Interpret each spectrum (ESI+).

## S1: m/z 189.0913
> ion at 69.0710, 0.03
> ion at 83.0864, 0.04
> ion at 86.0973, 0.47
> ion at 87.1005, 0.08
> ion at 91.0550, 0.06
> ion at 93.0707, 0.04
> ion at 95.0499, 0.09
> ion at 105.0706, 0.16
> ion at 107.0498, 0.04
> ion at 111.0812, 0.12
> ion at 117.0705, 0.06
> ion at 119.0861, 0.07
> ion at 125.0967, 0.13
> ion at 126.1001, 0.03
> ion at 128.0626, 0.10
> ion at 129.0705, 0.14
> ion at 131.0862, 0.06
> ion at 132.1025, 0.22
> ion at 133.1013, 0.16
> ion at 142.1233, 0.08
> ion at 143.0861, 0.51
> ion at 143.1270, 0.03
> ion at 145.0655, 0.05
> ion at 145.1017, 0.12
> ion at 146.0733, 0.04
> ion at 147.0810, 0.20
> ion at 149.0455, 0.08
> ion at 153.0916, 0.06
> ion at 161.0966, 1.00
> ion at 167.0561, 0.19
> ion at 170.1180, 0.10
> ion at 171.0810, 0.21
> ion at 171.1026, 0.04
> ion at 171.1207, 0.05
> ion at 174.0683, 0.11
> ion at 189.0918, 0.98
Neutral losses: H2O to 171.0810, CO to 161.0966, C2H2O to 147.0810, CH2O2 to 143.0861. Low-mass fragments fit 145.1017 C11H13+, 143.0861 C11H11+, 133.1013 C10H13+, 131.0862 C10H11+, 129.0705 C10H9+, 125.0967 C8H13O+, 119.0861 C9H11+, 117.0705 C9H9+, 111.0812 C7H11O+, 105.0706 C8H9+, 95.0499 C6H7O+, 91.0550 C7H7+, 86.0973 C5H12N+. Commonly read as 86.0973 (leucine or isoleucine immonium), though other structures fit. No formula scored well. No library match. Retention 765 s.

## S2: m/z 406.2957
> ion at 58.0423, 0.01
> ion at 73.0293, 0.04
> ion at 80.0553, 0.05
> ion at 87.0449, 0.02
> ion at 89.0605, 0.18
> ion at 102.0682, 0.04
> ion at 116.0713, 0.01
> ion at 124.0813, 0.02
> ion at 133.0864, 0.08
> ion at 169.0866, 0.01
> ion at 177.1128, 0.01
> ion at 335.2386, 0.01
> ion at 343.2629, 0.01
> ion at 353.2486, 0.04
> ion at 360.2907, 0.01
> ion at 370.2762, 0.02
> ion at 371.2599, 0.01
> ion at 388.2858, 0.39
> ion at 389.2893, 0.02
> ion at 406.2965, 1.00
Tentative composition C24H40NO4+. This ion alone may not settle the call. Retention 742 s.
Fragment ions: m/z 73.0293 C3H5O2+ | m/z 87.0449 C4H7O2+ | m/z 353.2486 C24H33O2+ (loss of 2 H2O + NH3) | m/z 370.2762 C24H36NO2+ (loss of 2 H2O) | m/z 388.2858 C24H38NO3+ (loss of H2O) | m/z 406.2965 precursor

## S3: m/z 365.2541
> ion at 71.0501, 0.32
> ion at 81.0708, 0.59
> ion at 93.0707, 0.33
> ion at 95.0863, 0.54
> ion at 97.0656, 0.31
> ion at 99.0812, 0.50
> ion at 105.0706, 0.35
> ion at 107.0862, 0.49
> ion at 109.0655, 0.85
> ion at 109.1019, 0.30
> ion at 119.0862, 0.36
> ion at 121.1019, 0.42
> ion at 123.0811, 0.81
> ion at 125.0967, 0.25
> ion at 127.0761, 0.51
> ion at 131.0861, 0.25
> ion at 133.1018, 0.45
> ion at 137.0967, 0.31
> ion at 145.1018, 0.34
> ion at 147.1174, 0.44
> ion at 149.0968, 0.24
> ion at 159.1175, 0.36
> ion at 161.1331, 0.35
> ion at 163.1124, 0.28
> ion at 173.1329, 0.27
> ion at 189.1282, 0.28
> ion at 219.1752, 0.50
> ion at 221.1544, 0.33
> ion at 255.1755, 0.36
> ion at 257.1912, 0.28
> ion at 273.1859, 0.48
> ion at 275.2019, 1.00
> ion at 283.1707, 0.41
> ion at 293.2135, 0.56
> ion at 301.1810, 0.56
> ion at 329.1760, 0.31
Ion C18H37O7+, likely [M+H]+ of C18H36O7; structure open. Retention 748 s.
Fragment ions: m/z 71.0501 C4H7O+ | m/z 81.0708 C6H9+ | m/z 93.0707 C7H9+ | m/z 95.0863 C7H11+ | m/z 97.0656 C6H9O+ | m/z 99.0812 C6H11O+ | m/z 105.0706 C8H9+ | m/z 107.0862 C8H11+ | m/z 109.0655 C7H9O+ | m/z 109.1019 C8H13+ | m/z 119.0862 C9H11+ | m/z 121.1019 C9H13+ | m/z 123.0811 C8H11O+ | m/z 125.0967 C8H13O+ | m/z 127.0761 C7H11O2+ | m/z 131.0861 C10H11+ | m/z 133.1018 C10H13+ | m/z 137.0967 C9H13O+ | m/z 145.1018 C11H13+ | m/z 147.1174 C11H15+ | m/z 149.0968 C10H13O+ | m/z 159.1175 C12H15+ | m/z 161.1331 C12H17+ | m/z 163.1124 C11H15O+ | m/z 173.1329 C13H17+ | m/z 189.1282 C13H17O+ | m/z 219.1752 C15H23O+ | m/z 275.2019 C18H27O2+ (loss of H10O5) | m/z 293.2135 C18H29O3+ (loss of H8O4)

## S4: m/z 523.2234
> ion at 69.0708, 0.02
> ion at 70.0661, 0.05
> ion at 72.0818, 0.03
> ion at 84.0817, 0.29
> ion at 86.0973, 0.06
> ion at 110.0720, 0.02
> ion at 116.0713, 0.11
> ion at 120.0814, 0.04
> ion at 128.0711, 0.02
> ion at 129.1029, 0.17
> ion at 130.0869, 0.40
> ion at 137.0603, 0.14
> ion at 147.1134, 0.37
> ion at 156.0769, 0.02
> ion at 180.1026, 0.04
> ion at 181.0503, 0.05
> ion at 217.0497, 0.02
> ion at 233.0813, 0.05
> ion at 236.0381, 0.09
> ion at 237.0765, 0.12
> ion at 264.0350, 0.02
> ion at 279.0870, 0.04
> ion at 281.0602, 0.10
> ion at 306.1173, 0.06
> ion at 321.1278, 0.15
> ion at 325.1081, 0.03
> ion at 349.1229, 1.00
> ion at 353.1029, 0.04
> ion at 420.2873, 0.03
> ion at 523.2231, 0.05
Tentative composition C24H35N4O7S+. Retention 746 s.
Fragment ions: m/z 70.0661 C4H8N+ | m/z 84.0817 C5H10N+ | m/z 86.0973 C5H12N+ | m/z 116.0713 C5H10NO2+ | m/z 129.1029 C6H13N2O+ | m/z 130.0869 C6H12NO2+ | m/z 137.0603 C8H9O2+ | m/z 147.1134 C6H15N2O2+ | m/z 181.0503 C9H9O4+ | m/z 233.0813 C13H13O4+ | m/z 237.0765 C12H13O5+ | m/z 279.0870 C14H15O6+ | m/z 306.1173 C16H20NO3S+ | m/z 321.1278 C16H21N2O3S+ | m/z 349.1229 C17H21N2O4S+ | m/z 523.2231 precursor

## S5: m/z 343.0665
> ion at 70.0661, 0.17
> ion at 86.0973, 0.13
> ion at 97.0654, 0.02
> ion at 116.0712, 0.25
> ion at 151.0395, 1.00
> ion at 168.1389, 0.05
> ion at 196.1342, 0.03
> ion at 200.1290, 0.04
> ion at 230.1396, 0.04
Low-mass fragments fit 116.0712 C5H10NO2+, 86.0973 C5H12N+, 70.0661 C4H8N+. Commonly read as 70.0661 (proline immonium), though other structures fit. Tentative formulas, best first: C14H20BrN2O3+ (score 0.11, explains 90%). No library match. Retention 742 s.

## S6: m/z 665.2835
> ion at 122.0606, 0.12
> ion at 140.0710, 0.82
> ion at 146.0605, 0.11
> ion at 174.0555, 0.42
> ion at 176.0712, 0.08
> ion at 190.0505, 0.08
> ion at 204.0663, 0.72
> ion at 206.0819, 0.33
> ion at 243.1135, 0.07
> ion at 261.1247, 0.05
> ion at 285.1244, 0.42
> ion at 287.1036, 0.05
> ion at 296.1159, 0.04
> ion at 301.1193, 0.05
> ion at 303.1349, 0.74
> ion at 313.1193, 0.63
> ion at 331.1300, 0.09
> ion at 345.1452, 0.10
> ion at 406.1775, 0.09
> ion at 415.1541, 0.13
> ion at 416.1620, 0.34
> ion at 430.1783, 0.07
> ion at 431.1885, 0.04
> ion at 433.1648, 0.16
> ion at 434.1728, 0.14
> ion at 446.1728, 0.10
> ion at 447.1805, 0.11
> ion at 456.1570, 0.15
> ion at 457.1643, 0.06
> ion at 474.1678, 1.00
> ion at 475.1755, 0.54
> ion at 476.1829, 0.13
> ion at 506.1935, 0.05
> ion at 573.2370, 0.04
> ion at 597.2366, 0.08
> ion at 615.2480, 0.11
Tentative composition C34H41N4O10+. Retention 757 s.
Fragment ions: m/z 122.0606 C7H8NO+ | m/z 140.0710 C7H10NO2+ | m/z 146.0605 C9H8NO+ | m/z 174.0555 C10H8NO2+ | m/z 176.0712 C10H10NO2+ | m/z 190.0505 C10H8NO3+ | m/z 204.0663 C11H10NO3+ | m/z 206.0819 C11H12NO3+ | m/z 243.1135 C14H15N2O2+ | m/z 261.1247 C14H17N2O3+ | m/z 285.1244 C16H17N2O3+ | m/z 287.1036 C15H15N2O4+ | m/z 296.1159 C14H18NO6+ | m/z 301.1193 C16H17N2O4+ | m/z 303.1349 C16H19N2O4+ | m/z 313.1193 C17H17N2O4+ | m/z 331.1300 C17H19N2O5+ | m/z 345.1452 C18H21N2O5+ | m/z 406.1775 C23H24N3O4+ | m/z 415.1541 C21H23N2O7+ | m/z 416.1620 C24H22N3O4+ | m/z 430.1783 C25H24N3O4+ | m/z 431.1885 C27H27O5+ | m/z 433.1648 C21H25N2O8+ | m/z 434.1728 C24H24N3O5+ | m/z 446.1728 C25H24N3O5+ | m/z 447.1805 C22H27N2O8+ | m/z 456.1570 C26H22N3O5+ | m/z 457.1643 C23H25N2O8+ | m/z 474.1678 C26H24N3O6+ | m/z 475.1755 C23H27N2O9+ | m/z 476.1829 C26H26N3O6+ | m/z 506.1935 C27H28N3O7+ | m/z 573.2370 C31H33N4O7+ (loss of C3H8O3) | m/z 597.2366 C33H33N4O7+ (loss of CH8O3) | m/z 615.2480 C33H35N4O8+ (loss of CH6O2)

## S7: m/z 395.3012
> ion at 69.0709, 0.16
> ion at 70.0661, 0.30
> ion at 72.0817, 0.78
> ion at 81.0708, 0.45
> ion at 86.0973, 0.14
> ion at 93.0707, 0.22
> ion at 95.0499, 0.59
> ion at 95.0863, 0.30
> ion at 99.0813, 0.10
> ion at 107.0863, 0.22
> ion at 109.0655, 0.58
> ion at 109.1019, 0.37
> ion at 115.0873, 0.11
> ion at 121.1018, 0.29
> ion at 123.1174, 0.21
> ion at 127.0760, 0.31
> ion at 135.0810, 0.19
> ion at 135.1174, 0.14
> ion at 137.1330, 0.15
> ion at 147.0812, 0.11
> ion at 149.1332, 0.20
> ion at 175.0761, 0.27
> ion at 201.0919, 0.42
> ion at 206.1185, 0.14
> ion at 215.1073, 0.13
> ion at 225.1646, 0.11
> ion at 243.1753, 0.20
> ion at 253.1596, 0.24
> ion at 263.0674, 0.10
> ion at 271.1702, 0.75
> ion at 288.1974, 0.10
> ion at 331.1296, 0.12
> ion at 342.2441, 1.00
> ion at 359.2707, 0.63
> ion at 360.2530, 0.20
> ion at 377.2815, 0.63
Low-mass fragments fit 149.1332 C11H17+, 137.1330 C10H17+, 135.1174 C10H15+, 135.0810 C9H11O+, 127.0760 C7H11O2+, 123.1174 C9H15+, 121.1018 C9H13+, 115.0873 C5H11N2O+, 109.1019 C8H13+, 109.0655 C7H9O+, 107.0863 C8H11+, 99.0813 C6H11O+, 95.0863 C7H11+, 95.0499 C6H7O+, 93.0707 C7H9+, 86.0973 C5H12N+, 81.0708 C6H9+, 72.0817 C4H10N+, 70.0661 C4H8N+, 69.0709 C5H9+. Commonly read as 70.0661 (proline immonium), though other structures fit. No formula scored well. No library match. Retention 745 s.

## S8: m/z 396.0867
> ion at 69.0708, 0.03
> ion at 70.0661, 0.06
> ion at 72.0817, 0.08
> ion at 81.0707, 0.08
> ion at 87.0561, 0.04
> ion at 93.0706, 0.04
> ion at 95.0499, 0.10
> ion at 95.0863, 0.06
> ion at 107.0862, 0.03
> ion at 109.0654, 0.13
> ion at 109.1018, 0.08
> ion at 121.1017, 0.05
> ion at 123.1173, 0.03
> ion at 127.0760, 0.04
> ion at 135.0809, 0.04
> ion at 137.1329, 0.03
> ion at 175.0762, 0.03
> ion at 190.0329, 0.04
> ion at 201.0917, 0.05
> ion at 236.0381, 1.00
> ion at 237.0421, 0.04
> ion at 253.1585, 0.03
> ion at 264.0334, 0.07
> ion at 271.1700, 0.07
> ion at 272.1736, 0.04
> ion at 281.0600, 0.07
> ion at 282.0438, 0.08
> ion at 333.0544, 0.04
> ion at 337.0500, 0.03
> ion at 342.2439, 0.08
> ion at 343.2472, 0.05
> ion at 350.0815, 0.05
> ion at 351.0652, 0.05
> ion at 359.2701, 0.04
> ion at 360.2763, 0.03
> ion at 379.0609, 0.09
Tentative formulas, best first: C16H18N3O7S+ (score 0.87, explains 87%). The first would be C16H17N3O7S as [M+H]+. Under C16H18N3O7S+: peaks explained: 379.0609 C16H15N2O7S+, 351.0652 C15H15N2O6S+, 350.0815 C15H16N3O5S+, 333.0544 C15H13N2O5S+, 282.0438 C12H12NO5S+, 281.0600 C12H13N2O4S+, 264.0334 C12H10NO4S+, 236.0381 C11H10NO3S+, 201.0917 C13H13O2+, 127.0760 C7H11O2+, 121.1017 C9H13+, 109.1018 C8H13+, 109.0654 C7H9O+, 95.0863 C7H11+, 95.0499 C6H7O+, 81.0707 C6H9+, 72.0817 C4H10N+, 70.0661 C4H8N+. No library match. Retention 752 s.

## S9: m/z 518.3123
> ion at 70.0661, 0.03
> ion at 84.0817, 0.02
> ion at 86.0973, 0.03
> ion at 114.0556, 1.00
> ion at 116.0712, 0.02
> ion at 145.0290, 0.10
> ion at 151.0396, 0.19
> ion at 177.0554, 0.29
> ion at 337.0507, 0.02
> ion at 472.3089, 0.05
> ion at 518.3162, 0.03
Tentative composition C29H44NO7+. This ion alone may not settle the call. Retention 742 s.
Fragment ions: m/z 114.0556 C5H8NO2+ | m/z 145.0290 C9H5O2+ | m/z 151.0396 C8H7O3+ | m/z 177.0554 C10H9O3+ | m/z 472.3089 C28H42NO5+ (loss of CH2O2) | m/z 518.3162 precursor

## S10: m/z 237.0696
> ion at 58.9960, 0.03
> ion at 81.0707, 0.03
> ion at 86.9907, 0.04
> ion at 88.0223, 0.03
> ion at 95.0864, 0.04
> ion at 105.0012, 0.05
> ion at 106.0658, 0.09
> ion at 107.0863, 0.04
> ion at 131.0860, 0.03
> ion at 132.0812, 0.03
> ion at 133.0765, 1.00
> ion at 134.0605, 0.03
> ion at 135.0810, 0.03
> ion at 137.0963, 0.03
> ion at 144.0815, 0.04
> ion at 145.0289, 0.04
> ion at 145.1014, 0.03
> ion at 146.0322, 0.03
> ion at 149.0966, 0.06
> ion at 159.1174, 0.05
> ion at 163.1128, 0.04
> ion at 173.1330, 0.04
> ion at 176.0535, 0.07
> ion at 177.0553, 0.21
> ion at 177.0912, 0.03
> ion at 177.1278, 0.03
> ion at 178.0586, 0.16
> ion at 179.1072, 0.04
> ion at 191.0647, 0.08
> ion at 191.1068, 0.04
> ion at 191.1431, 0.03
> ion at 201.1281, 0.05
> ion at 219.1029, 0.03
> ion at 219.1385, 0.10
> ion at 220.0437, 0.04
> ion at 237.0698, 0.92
Ion C11H13N2O2S+, likely [M+H]+ of C11H12N2O2S; structure open. Class: Carboxylic acids and derivatives. Retention 759 s.
Fragment ions: m/z 86.9907 C3H3OS+ | m/z 105.0012 C3H5O2S+ | m/z 106.0658 C7H8N+ | m/z 133.0765 C8H9N2+ | m/z 145.0289 C9H5O2+ (loss of C2H8N2S) | m/z 149.0966 C10H13O+ (loss of CN2OS) | m/z 176.0535 C10H10NS+ (loss of CH3NO2) | m/z 191.0647 C10H11N2S+ (loss of CH2O2) | m/z 237.0698 precursor
Structure candidates for C11H12N2O2S [M+H]+, most likely first: CNc1ccc(C2=NC(C(=O)O)CS2)cc1 10% | COC(=O)c1sc2nc(C)cc(C)c2c1N 6% | something else 84%

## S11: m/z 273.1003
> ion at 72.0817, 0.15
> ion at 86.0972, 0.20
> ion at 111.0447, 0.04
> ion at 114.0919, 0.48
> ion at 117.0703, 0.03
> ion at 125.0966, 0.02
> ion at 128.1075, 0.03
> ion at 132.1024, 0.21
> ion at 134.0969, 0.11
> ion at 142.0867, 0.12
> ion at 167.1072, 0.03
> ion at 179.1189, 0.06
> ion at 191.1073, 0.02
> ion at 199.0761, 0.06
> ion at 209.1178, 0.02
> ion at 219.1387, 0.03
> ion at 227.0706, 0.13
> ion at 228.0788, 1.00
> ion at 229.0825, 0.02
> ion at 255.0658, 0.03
Neutral losses: CH3NO to 228.0788. Low-mass fragments fit 134.0969 C9H12N+, 114.0919 C6H12NO+, 86.0972 C5H12N+, 72.0817 C4H10N+. Commonly read as 86.0972 (leucine or isoleucine immonium), though other structures fit. Tentative formulas, best first: C11H18N2O4P+ (score 0.26, explains 87%). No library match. Retention 766 s.

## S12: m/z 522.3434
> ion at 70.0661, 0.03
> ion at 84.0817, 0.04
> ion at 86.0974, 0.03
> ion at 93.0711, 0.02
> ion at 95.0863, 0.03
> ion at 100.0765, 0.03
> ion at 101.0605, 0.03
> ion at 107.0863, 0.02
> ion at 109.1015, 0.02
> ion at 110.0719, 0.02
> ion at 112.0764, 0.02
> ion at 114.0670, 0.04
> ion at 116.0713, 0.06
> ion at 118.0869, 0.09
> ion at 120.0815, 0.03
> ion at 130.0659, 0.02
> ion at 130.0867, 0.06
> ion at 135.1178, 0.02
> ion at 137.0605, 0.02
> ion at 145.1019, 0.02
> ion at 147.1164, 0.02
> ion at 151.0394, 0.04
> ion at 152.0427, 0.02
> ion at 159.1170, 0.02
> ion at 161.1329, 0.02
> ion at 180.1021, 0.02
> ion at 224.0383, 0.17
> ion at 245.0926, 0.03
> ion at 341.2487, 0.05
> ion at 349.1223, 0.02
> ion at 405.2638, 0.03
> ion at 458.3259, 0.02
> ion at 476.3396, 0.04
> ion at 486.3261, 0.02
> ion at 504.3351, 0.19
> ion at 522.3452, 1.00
Tentative composition C29H48NO7+. This ion alone may not settle the call. Retention 753 s.
Fragment ions: m/z 93.0711 C7H9+ | m/z 95.0863 C7H11+ | m/z 101.0605 C5H9O2+ | m/z 107.0863 C8H11+ | m/z 109.1015 C8H13+ | m/z 135.1178 C10H15+ | m/z 137.0605 C8H9O2+ | m/z 145.1019 C11H13+ | m/z 151.0394 C8H7O3+ | m/z 159.1170 C12H15+ | m/z 161.1329 C12H17+ | m/z 180.1021 C10H14NO2+ | m/z 341.2487 C23H33O2+ | m/z 476.3396 C28H46NO5+ (loss of CH2O2) | m/z 486.3261 C29H44NO5+ (loss of 2 H2O) | m/z 504.3351 C29H46NO6+ (loss of H2O) | m/z 522.3452 precursor

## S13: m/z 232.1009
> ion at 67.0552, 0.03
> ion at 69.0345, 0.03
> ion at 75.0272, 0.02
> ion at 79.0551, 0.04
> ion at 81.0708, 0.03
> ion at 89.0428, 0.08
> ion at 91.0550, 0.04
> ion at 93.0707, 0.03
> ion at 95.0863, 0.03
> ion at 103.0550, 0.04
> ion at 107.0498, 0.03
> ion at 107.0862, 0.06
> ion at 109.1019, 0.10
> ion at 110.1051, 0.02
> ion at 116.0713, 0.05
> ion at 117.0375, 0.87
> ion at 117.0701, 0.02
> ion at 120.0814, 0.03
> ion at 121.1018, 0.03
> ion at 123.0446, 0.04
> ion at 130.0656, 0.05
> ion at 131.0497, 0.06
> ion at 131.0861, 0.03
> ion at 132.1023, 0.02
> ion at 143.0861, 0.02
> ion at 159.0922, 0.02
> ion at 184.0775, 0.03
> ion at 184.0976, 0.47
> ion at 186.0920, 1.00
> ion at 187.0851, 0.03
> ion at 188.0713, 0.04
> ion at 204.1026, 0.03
Tentative composition C10H18NO3S+. The call may need more than this one scan. Retention 755 s.
Fragment ions: m/z 79.0551 C6H7+ | m/z 89.0428 C4H9S+ | m/z 103.0550 C8H7+ | m/z 107.0862 C8H11+ | m/z 109.1019 C8H13+ | m/z 116.0713 C5H10NO2+ | m/z 117.0375 C5H9OS+ | m/z 130.0656 C9H8N+ | m/z 131.0497 C9H7O+ | m/z 184.0976 C9H14NO3+ (loss of CH4S)

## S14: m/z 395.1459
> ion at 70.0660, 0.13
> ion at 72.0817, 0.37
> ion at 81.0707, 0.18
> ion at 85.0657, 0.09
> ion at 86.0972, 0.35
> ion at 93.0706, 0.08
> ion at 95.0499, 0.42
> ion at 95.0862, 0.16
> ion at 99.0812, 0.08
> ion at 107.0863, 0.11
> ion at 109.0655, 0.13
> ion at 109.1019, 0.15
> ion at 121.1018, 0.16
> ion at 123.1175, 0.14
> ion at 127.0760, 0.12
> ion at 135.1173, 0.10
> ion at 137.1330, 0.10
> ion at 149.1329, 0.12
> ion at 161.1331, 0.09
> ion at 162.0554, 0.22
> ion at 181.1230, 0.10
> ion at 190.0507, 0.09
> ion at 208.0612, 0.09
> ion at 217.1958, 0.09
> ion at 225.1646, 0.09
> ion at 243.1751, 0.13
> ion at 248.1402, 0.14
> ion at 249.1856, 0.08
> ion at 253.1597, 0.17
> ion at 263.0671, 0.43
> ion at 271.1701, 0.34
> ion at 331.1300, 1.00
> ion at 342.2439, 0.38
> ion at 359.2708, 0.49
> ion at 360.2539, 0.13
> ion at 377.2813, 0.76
Neutral losses: CH2O2 + H2O to 331.1300. Low-mass fragments fit 161.1331 C12H17+, 149.1329 C11H17+, 137.1330 C10H17+, 135.1173 C10H15+, 127.0760 C7H11O2+, 123.1175 C9H15+, 121.1018 C9H13+, 109.1019 C8H13+, 109.0655 C7H9O+, 107.0863 C8H11+, 99.0812 C6H11O+, 95.0862 C7H11+, 95.0499 C6H7O+, 93.0706 C7H9+, 86.0972 C5H12N+, 85.0657 C5H9O+, 81.0707 C6H9+, 72.0817 C4H10N+, 70.0660 C4H8N+. Commonly read as 86.0972 (leucine or isoleucine immonium), though other structures fit. No formula scored well. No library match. Retention 741 s.

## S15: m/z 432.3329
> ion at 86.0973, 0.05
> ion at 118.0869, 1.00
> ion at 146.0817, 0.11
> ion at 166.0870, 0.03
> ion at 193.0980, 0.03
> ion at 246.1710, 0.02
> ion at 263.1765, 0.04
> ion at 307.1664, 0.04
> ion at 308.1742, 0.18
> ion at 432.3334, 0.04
Low-mass fragments fit 146.0817 C6H12NO3+, 118.0869 C5H12NO2+. Tentative formulas, best first: C23H46NO6+ (score 0.47, explains 65%). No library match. Retention 763 s.

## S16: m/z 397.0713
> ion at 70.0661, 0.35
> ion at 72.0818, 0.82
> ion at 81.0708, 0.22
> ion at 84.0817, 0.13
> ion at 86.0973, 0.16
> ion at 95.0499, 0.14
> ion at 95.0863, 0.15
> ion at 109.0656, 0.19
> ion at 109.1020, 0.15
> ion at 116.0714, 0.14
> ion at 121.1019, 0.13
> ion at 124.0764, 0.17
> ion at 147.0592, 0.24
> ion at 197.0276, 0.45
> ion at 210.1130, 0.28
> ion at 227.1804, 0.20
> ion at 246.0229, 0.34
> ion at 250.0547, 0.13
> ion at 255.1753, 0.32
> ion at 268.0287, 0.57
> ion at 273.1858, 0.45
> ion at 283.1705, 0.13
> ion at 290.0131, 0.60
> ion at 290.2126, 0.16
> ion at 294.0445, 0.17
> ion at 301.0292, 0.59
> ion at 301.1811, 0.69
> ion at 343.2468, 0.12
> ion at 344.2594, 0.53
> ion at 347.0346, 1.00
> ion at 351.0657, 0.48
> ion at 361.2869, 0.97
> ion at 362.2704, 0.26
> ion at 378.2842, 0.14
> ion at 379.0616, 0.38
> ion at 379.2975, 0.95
Neutral losses: H2O to 379.0616, CH2O2 to 351.0657, C5H7NO3 to 268.0287. Low-mass fragments fit 124.0764 C7H10NO+, 121.1019 C9H13+, 116.0714 C5H10NO2+, 109.1020 C8H13+, 109.0656 C7H9O+, 95.0863 C7H11+, 95.0499 C6H7O+, 86.0973 C5H12N+, 84.0817 C5H10N+, 81.0708 C6H9+, 72.0818 C4H10N+, 70.0661 C4H8N+. Commonly read as 86.0973 (leucine or isoleucine immonium), 70.0661 (proline immonium), though other structures fit. No formula scored well. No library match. Retention 744 s.

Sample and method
Species: Mus musculus
MS platform: Q-Exactive
Study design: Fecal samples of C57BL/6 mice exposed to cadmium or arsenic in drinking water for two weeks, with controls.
Material: feces
Strain: C57BL/6
Method: nanoLC Q-Exactive positive DDA
Medium: drinking water
Time: 2 weeks exposure
Project: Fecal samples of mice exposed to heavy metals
